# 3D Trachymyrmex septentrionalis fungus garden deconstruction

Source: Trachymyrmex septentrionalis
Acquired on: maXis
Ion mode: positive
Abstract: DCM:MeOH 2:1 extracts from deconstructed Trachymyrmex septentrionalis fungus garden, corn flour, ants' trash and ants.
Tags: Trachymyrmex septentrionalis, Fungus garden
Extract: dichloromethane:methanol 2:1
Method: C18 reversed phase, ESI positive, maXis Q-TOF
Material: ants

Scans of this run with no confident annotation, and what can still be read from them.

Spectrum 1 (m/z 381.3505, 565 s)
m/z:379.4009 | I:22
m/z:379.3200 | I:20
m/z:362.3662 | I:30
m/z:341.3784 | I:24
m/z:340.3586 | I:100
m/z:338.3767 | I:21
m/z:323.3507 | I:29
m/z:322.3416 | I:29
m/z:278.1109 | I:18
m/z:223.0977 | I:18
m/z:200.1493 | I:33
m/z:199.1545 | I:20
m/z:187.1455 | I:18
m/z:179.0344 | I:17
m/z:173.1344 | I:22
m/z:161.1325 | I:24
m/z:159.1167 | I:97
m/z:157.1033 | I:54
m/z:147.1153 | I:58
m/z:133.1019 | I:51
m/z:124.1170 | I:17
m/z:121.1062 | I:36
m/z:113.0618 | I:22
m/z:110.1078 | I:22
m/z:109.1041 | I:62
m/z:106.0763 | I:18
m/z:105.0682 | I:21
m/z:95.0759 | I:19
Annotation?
Best ion formula, uncertain: C28H45+. This spectrum alone may not be enough to confirm it.

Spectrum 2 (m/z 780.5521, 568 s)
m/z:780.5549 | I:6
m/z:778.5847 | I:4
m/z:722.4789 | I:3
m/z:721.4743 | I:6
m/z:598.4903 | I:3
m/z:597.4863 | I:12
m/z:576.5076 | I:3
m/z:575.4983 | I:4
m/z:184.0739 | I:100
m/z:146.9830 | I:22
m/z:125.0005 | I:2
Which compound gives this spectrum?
Best ion formula, uncertain: C42H80NNaO8P+.
Fragment ions: 780.5549 C42H80NNaO8P+ precursor; 146.9830 C2H5NaO4P+

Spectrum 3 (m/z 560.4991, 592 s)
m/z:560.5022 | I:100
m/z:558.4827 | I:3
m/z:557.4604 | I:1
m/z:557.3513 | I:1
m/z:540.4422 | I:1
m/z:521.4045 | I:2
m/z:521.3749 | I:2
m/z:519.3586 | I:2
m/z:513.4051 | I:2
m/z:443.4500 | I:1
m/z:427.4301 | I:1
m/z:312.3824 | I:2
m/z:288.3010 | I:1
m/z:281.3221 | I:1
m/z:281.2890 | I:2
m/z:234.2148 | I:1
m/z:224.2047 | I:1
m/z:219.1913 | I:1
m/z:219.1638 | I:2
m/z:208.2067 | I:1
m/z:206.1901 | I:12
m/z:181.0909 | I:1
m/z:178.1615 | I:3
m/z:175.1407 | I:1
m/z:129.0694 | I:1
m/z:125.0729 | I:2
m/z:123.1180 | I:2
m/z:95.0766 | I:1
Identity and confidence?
Ion formula C34H67NNaO3+; adduct and structure open. Another ion of the same compound would help confirm this.

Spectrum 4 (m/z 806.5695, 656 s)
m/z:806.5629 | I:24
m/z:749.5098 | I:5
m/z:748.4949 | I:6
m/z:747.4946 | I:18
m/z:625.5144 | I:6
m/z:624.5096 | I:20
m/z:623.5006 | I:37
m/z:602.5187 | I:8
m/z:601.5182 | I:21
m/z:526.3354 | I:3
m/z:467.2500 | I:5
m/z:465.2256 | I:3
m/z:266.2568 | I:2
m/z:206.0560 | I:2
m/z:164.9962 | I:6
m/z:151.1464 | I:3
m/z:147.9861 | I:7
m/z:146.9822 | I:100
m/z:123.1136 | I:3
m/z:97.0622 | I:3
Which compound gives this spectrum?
Best ion formula, uncertain: C44H82NNaO8P+. Likely class: Glycerophospholipids.
Fragment ions: 806.5629 C44H82NNaO8P+ precursor; 749.5098 C41H75NaO8P+ (C3H7N lost); 748.4949 C40H72NNaO8P+ (C4H10 lost); 747.4946 C41H73NaO8P+ (C3H9N lost); 624.5096 C35H72NNaO4P+ (C9H10O4 lost); 146.9822 C2H5NaO4P+
